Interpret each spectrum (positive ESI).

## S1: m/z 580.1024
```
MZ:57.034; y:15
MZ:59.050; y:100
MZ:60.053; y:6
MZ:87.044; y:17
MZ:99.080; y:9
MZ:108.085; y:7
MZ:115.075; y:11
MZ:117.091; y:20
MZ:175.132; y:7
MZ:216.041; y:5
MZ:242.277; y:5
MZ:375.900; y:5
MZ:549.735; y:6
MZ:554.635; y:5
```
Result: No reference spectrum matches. No confident formula. Fragments with one fitting formula: 117.091 C6H13O2+, 115.075 C6H11O2+, 99.080 C6H11O+, 87.044 C4H7O2+, 59.050 C3H7O+, 57.034 C3H5O+. Observed at 10.0 min.

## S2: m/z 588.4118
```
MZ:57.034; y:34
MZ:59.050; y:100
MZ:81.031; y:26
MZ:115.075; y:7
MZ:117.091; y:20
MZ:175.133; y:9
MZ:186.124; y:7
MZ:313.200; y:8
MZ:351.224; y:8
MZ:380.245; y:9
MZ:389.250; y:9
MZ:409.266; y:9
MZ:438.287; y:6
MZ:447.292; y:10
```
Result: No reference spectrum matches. No confident formula. Fragments with one fitting formula: 117.091 C6H13O2+, 115.075 C6H11O2+, 59.050 C3H7O+, 57.034 C3H5O+. Observed at 10.0 min.

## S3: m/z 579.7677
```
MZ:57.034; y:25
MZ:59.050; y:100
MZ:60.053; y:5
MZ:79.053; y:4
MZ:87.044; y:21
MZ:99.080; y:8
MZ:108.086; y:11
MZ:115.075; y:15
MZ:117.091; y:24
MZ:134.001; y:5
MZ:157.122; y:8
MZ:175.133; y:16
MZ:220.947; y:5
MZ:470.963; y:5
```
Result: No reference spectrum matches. No confident formula. Fragments with one fitting formula: 157.122 C9H17O2+, 117.091 C6H13O2+, 115.075 C6H11O2+, 99.080 C6H11O+, 87.044 C4H7O2+, 59.050 C3H7O+, 57.034 C3H5O+. Observed at 10.0 min.

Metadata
Source given for the study: environmental samples
Instrument: Q Exactive
Study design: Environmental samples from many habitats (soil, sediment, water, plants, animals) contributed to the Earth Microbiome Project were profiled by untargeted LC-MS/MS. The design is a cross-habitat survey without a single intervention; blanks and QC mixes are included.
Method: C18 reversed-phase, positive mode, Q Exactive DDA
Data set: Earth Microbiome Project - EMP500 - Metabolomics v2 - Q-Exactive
